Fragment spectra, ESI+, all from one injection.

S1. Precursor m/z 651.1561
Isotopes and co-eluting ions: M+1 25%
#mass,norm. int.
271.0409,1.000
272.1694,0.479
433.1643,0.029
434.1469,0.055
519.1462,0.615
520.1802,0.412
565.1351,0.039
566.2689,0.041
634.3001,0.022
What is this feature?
Candidate ion formulas, none certain: C21H37N2O17P2+ (83% of fragment height). Top candidate: [M+H]+ of C21H36N2O17P2. RT = 66.9 min Collision energy 35.

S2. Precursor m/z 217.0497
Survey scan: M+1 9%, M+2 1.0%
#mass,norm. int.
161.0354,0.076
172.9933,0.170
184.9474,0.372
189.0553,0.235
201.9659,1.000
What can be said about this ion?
Reads as iron adduct ion (FeC6H18O3Na+). This scan alone may not settle the call. RT = 67.3 min Collision energy 35.

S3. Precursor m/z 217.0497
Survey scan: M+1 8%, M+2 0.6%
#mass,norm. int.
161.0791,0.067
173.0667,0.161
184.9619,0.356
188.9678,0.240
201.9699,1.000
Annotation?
Reads as iron adduct ion (FeC6H18O3Na+). This scan alone may not settle the call. RT = 67.4 min Collision energy 35.

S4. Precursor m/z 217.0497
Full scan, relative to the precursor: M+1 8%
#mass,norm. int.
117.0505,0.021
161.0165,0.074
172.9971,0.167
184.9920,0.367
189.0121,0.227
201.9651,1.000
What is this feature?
Reads as iron adduct ion (FeC6H18O3Na+). This scan alone may not settle the call. RT = 67.4 min Collision energy 35.

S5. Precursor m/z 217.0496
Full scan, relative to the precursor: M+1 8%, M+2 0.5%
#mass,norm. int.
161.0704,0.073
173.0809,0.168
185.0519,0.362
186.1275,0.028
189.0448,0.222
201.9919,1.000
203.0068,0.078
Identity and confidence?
Reads as iron adduct ion (FeC6H18O3Na+). This scan alone may not settle the call. RT = 67.5 min Collision energy 35.

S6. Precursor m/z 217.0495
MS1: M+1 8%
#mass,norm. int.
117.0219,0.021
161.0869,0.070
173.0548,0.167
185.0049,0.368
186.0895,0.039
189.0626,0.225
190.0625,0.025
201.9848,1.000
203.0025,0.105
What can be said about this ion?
Reads as iron adduct ion (FeC6H18O3Na+). This scan alone may not settle the call. RT = 67.6 min Collision energy 35.

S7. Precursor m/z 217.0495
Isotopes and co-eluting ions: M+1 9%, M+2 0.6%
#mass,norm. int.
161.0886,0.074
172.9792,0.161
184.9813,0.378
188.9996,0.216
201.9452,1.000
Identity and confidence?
The ion is C12H9O4+. This scan alone may not settle the call. Much of the strong signal is not assigned to this ion. RT = 67.8 min Collision energy 35.

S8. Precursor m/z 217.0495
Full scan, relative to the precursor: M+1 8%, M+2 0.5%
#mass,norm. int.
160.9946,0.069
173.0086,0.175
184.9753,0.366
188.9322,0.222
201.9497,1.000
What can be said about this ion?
The ion is C12H9O4+. This scan alone may not settle the call. Much of the strong signal is not assigned to this ion. RT = 67.8 min Collision energy 35.

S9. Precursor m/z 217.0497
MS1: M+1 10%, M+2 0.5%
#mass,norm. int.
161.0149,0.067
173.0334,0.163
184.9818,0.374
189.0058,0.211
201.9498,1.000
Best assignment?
The ion is C12H9O4+. This scan alone may not settle the call. Much of the strong signal is not assigned to this ion. RT = 67.9 min Collision energy 35.

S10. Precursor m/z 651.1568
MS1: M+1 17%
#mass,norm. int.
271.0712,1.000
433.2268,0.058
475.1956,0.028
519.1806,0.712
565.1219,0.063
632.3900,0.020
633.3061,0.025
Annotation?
Candidate ion formulas, none certain: C21H37N2O17P2+ (87% of fragment height). RT = 69.5 min Collision energy 35.

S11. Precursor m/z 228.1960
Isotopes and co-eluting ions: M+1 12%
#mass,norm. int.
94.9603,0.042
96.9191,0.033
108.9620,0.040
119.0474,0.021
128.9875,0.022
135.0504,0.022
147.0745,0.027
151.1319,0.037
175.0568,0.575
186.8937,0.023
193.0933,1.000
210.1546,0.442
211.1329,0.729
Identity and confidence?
Ion formula probably C13H26NO2+. Much of the strong signal is not assigned to this ion. RT = 69.8 min Collision energy 35.

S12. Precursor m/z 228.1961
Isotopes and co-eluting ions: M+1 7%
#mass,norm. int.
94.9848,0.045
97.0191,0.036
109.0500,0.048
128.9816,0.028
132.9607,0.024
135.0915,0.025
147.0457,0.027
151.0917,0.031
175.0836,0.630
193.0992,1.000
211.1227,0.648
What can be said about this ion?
Ion formula probably C13H26NO2+. This scan alone may not settle the call. Much of the strong signal is not assigned to this ion. RT = 69.8 min Collision energy 35.

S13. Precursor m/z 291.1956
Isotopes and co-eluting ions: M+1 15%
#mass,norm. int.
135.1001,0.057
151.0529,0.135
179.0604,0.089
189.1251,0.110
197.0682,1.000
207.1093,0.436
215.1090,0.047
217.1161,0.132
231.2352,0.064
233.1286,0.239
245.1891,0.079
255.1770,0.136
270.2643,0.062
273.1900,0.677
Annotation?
Ion formula probably C18H27O3+. The call may need more than this one scan. Much of the strong signal is not assigned to this ion. RT = 70.0 min Collision energy 35.

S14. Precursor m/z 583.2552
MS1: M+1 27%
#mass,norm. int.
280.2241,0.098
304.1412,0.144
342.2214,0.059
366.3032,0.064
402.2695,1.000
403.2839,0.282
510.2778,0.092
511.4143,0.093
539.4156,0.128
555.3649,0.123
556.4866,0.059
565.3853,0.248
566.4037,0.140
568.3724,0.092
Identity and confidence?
Candidate ion formulas, none certain: C23H44N4O9PS+ (50% of fragment height). RT = 70.9 min Collision energy 35.

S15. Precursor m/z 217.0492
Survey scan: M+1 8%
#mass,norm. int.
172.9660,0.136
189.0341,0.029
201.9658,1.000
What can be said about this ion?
Ion formula probably C12H9O4+. This scan alone may not settle the call. Much of the strong signal is not assigned to this ion. RT = 71.3 min Collision energy 35.

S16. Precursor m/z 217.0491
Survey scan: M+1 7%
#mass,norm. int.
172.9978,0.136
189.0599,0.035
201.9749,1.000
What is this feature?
Ion formula probably C12H9O4+. This scan alone may not settle the call. Much of the strong signal is not assigned to this ion. RT = 71.3 min Collision energy 35.

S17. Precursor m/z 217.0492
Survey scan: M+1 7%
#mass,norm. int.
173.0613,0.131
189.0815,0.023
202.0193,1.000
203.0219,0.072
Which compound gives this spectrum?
Ion formula probably C12H9O4+. This scan alone may not settle the call. Much of the strong signal is not assigned to this ion. RT = 71.4 min Collision energy 35.

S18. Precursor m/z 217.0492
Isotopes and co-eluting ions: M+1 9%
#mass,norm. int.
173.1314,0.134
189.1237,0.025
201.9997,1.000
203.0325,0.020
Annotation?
Ion formula probably C12H9O4+. This scan alone may not settle the call. Much of the strong signal is not assigned to this ion. RT = 71.5 min Collision energy 35.

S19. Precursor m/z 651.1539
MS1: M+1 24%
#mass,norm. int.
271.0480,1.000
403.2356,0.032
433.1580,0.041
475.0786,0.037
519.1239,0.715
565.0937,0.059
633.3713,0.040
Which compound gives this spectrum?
Candidate ion formulas, none certain: C23H32N4O16P+ (86% of fragment height). RT = 71.5 min Collision energy 35.

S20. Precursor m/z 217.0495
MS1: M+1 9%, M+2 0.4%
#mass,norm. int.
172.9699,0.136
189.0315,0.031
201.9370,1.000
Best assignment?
The ion is C12H9O4+. This scan alone may not settle the call. Much of the strong signal is not assigned to this ion. RT = 71.7 min Collision energy 35.

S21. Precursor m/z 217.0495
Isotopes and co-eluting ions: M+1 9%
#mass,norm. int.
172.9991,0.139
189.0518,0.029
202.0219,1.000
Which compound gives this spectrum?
The ion is C12H9O4+. Much of the strong signal is not assigned to this ion. RT = 71.8 min Collision energy 35.

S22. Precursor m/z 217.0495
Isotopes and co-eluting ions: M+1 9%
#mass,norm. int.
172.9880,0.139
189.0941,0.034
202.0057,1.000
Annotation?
The ion is C12H9O4+. This scan alone may not settle the call. Much of the strong signal is not assigned to this ion. RT = 71.8 min Collision energy 35.

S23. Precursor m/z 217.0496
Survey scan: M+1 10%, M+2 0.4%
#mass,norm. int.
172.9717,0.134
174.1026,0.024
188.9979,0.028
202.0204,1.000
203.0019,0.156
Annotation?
The ion is C12H9O4+. This scan alone may not settle the call. Much of the strong signal is not assigned to this ion. RT = 71.8 min Collision energy 35.

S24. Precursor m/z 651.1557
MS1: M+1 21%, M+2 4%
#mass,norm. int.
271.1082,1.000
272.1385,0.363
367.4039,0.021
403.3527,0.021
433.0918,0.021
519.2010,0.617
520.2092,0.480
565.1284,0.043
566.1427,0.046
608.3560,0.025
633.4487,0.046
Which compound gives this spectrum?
Candidate ion formulas, none certain: C33H33O10P2+ (70% of fragment height). RT = 71.8 min Collision energy 35.

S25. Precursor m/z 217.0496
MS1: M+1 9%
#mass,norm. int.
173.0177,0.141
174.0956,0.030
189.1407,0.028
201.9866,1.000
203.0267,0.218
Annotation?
The ion is C12H9O4+. This scan alone may not settle the call. Much of the strong signal is not assigned to this ion. RT = 71.9 min Collision energy 35.

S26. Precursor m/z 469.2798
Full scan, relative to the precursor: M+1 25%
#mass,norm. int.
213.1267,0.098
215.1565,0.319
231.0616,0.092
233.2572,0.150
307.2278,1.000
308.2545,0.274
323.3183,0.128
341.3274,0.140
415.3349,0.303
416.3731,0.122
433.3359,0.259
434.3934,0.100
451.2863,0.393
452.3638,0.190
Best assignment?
Ion formula probably C25H41O8+. Much of the strong signal is not assigned to this ion. RT = 72.5 min Collision energy 35.

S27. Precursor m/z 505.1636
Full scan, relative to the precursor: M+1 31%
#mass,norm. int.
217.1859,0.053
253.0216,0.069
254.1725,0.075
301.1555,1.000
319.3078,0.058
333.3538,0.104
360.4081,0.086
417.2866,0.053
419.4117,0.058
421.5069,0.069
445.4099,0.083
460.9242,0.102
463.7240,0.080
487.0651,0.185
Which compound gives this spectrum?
Candidate ion formulas, none certain: C24H29N2O8S+ (36% of fragment height). RT = 72.8 min Collision energy 35.

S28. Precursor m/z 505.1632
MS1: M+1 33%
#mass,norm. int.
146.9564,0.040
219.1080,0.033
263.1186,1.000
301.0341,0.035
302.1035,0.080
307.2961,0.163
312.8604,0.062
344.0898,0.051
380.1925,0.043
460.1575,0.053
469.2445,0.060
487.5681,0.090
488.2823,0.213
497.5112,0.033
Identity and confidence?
Candidate ion formulas, none certain: C24H29N2O8S+ (42% of fragment height). RT = 72.9 min Collision energy 35.

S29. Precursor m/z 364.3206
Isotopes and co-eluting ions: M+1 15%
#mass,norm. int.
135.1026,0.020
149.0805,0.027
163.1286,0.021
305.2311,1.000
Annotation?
Ion formula probably C23H42NO2+. Much of the strong signal is not assigned to this ion. RT = 73.3 min Collision energy 35.

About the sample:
Listed for the study as a whole: Petroselinum crispum, blank sample
Mass spectrometer: LTQ-FT (Thermo Fisher Scientific)
This injection: tissue: shoot; cultivar: Paramount; treatment: cultivation shelf grown
Study: LC-MS analysis of parsley
Accession: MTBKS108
